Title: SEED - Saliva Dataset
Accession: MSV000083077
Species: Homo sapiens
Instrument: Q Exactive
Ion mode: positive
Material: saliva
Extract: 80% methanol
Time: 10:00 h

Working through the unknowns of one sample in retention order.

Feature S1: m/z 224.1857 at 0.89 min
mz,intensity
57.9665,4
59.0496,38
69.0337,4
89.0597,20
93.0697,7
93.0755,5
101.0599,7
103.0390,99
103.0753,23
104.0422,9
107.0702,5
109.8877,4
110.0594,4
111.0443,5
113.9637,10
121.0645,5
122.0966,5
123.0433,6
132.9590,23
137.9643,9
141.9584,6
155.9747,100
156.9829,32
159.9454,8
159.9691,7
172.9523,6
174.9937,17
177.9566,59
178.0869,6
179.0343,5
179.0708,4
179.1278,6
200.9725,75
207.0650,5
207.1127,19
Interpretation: Tentative composition C10H26NO4+. This scan alone may not settle the call. Much of the strong signal is not assigned to this ion.

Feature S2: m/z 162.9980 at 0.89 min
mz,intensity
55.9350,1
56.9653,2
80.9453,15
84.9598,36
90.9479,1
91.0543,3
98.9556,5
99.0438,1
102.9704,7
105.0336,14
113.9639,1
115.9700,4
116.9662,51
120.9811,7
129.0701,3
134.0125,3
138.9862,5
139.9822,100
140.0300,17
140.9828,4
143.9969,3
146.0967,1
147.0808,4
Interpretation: Reads as inorganic or metal-containing ion. This scan alone may not settle the call. Confidence 0.78.

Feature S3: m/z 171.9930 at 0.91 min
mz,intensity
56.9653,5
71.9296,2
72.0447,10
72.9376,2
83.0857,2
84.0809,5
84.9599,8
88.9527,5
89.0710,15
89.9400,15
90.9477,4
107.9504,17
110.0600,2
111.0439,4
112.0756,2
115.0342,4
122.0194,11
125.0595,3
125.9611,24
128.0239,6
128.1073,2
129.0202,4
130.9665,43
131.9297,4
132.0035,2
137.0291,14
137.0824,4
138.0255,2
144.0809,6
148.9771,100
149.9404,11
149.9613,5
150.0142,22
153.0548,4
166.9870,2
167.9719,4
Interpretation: Reads as inorganic or metal-containing ion. Confidence 0.80.

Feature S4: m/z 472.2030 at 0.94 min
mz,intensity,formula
70.0290,3,
70.0654,8,C4H8N+
84.0445,3,
86.0965,94,C5H12N+
87.0554,17,C3H7N2O+
87.0999,1,
88.0395,2,
94.0872,1,
111.0991,2,
116.0341,2,
133.0608,100,C4H9N2O3+
181.0601,2,
199.1652,1,
229.1196,3,
246.1449,7,C10H20N3O4+
312.1558,2,
340.1531,2,
366.3166,1,
391.1631,2,
454.3789,2,
Interpretation: Tentative composition C19H30N5O9+. Confidence 0.61.
Structure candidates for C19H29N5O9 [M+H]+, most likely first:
CC(C)CC(NC(=O)C(CC(=O)O)NC(=O)C1CCC(=O)N1)C(=O)NC(CC(N)=O)C(=O)O (in silico): 0.15
not listed: 0.85

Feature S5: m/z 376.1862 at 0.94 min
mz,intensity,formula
70.0655,100,C4H8N+
98.0601,3,
116.0708,6,C5H10NO2+
127.0868,12,C6H11N2O+
136.0760,22,C8H10NO+
213.1235,37,C10H17N2O3+
231.1332,4,C10H19N2O4+
233.1290,18,C13H17N2O2+
261.1242,11,C14H17N2O3+
311.9785,3,
376.1878,11,C19H26N3O5+ (precursor)
Interpretation: Likely Tyr-Pro-Pro, NC(Cc1ccc(O)cc1)C(=O)N1CCCC1C(=O)N1CCCC1C(=O)O or a close isomer (C19H25N3O5, [M+H]+). Confidence 0.75.
Structure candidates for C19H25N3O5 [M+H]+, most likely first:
Tyr-Pro-Pro, NC(Cc1ccc(O)cc1)C(=O)N1CCCC1C(=O)N1CCCC1C(=O)O: 0.75
not listed: 0.25

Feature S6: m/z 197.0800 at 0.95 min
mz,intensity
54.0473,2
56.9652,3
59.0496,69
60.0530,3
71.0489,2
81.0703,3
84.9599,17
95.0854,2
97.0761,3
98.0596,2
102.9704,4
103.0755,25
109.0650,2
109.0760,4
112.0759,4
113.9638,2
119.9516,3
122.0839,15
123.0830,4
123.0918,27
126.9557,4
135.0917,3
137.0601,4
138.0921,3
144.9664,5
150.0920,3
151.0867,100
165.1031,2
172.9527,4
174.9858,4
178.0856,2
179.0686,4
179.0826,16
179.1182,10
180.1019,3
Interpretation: Tentative composition C10H13O4+. This scan alone may not settle the call.

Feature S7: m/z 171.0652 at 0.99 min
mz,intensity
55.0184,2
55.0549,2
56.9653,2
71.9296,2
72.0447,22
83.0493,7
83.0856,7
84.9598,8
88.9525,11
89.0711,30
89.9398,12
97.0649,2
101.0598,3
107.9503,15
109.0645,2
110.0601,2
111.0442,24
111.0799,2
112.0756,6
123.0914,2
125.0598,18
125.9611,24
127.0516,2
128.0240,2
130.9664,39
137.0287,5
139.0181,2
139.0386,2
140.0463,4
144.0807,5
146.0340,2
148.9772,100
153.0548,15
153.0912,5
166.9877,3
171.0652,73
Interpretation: Tentative composition C8H11O4+. Much of the strong signal is not assigned to this ion.

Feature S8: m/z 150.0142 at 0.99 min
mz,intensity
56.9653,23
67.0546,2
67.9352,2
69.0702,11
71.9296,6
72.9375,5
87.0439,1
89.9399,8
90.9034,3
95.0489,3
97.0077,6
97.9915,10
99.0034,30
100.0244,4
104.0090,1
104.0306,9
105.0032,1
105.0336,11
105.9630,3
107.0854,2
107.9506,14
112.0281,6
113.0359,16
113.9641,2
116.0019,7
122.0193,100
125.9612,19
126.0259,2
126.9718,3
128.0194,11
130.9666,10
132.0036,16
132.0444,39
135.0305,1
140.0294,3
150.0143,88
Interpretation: Losses from the precursor: H2O to 132.0036, CO to 122.0193.

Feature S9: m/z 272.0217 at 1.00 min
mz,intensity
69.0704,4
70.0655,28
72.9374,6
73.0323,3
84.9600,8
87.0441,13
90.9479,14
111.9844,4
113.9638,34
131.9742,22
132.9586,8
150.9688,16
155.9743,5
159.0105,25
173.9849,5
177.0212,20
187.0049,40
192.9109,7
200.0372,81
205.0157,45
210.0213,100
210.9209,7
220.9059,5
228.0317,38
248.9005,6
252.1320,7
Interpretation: Losses from the precursor: CO2 to 228.0317. Low-mass fragments fit 87.0441 C4H7O2+, 70.0655 C4H8N+. Possible markers: 70.0655 (proline immonium).

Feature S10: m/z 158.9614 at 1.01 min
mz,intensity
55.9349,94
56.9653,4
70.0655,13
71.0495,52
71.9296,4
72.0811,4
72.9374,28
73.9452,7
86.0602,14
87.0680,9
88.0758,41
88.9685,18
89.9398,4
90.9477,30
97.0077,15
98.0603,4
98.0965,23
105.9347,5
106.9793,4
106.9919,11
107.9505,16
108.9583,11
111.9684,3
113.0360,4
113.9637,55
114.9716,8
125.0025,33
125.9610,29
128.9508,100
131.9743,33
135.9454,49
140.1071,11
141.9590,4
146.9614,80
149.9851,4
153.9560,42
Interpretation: Reads as inorganic or metal-containing ion. Confidence 0.80.

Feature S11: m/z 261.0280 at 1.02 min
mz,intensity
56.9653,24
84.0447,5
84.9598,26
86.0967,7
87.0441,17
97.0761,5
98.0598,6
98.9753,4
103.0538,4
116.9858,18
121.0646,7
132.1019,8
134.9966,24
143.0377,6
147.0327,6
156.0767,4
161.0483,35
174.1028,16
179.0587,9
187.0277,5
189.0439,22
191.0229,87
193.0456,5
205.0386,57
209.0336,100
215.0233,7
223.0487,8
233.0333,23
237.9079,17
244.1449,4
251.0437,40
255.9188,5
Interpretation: Likely calcium adduct ion: CaC8H13O7+. Confidence 0.77.

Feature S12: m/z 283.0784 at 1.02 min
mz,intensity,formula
57.0704,4,C4H9+
85.1018,5,C6H13+
89.0597,7,C4H9O2+
101.0590,6,C5H9O2+
127.0392,4,C6H7O3+
127.1068,5,
133.0868,5,C6H13O3+
137.0206,11,C5H6NaO3+
169.0473,9,C6H10NaO4+
194.0787,6,
194.9944,5,
213.0041,35,
254.0261,5,
283.0786,100,C11H16NaO7+ (precursor)
Interpretation: C11H16NaO7+; most likely C11H16O7 as [M+Na]+. No structure assigned. This scan alone may not settle the call. Confidence 0.79.

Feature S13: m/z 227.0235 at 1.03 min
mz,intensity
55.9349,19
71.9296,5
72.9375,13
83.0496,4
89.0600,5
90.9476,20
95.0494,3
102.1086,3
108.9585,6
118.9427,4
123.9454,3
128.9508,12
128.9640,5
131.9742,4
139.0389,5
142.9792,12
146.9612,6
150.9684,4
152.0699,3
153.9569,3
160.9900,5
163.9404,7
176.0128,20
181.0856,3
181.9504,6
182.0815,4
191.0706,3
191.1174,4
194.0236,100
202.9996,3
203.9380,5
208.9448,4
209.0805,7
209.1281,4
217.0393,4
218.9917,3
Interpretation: Reads as inorganic or metal-containing ion. Confidence 0.80.

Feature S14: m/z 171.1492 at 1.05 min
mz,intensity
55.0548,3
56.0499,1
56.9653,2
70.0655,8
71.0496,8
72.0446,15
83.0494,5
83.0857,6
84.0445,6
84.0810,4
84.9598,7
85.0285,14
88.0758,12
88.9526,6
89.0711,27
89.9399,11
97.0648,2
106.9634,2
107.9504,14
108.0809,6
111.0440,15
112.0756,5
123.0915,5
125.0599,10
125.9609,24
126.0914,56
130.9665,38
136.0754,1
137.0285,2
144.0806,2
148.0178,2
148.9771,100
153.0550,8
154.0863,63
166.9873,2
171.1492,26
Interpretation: Ion formula C9H19N2O+; adduct and structure open. This scan alone may not settle the call. Much of the strong signal is not assigned to this ion.

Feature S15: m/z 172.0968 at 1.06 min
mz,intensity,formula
70.0655,8,C4H8N+
71.0494,7,C4H7O+
71.9297,4,
72.0447,10,C3H6NO+
72.9374,4,
84.0445,15,C4H6NO+
84.0811,5,C5H10N+
84.9599,6,
85.0286,25,C4H5O2+
88.0758,22,C4H10NO+
89.0711,12,
89.9398,10,
90.9033,6,
90.9478,4,
99.0032,5,
107.9505,16,
108.0809,9,C7H10N+
109.0649,3,
111.0442,6,C6H7O2+
112.0758,7,C6H10NO+
122.0194,19,
125.0596,4,
125.9611,22,
126.0914,83,C7H12NO+
130.9666,34,
131.9299,3,
132.0034,4,
136.0760,4,
148.9772,83,
149.9407,17,
149.9614,6,
150.0144,31,
153.0546,4,
154.0864,100,C8H12NO2+
155.0902,5,
172.0970,28,C8H14NO3+ (precursor)
Interpretation: C8H14NO3+; most likely C8H13NO3 as [M+H]+. No structure assigned. Confidence 0.80.

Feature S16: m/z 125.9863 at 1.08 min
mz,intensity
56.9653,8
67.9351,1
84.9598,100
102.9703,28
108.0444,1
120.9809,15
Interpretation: Likely calcium adduct ion: CaC3H4NO2+. Confidence 0.65.
